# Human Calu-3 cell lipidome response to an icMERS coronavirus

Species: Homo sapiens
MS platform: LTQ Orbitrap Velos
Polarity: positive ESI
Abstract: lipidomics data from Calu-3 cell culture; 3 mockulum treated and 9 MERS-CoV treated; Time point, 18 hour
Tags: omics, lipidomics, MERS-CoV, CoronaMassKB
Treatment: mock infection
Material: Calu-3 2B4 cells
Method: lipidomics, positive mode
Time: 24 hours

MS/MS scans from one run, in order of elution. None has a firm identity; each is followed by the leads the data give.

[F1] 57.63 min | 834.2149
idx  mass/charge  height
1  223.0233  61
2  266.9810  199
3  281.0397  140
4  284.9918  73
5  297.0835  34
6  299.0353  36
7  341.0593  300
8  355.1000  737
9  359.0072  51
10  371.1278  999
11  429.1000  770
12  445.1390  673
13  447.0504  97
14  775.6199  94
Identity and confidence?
Reads as siloxane background ion. This scan alone may not settle the call. (p = 0.93)

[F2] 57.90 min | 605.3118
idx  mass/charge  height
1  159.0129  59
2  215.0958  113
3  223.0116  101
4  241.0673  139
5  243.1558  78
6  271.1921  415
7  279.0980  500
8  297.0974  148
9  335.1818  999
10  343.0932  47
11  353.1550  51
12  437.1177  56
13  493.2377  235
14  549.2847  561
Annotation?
Composition C33H51O6P2+; not identified further. This scan alone may not settle the call.

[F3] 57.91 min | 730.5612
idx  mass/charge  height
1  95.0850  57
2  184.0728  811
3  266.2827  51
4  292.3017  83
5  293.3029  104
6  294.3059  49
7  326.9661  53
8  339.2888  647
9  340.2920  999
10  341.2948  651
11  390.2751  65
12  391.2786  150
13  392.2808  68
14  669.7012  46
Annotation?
Tentative composition C41H79NO7P+. The selected precursor is its M+2 isotope peak. (p = 0.69)
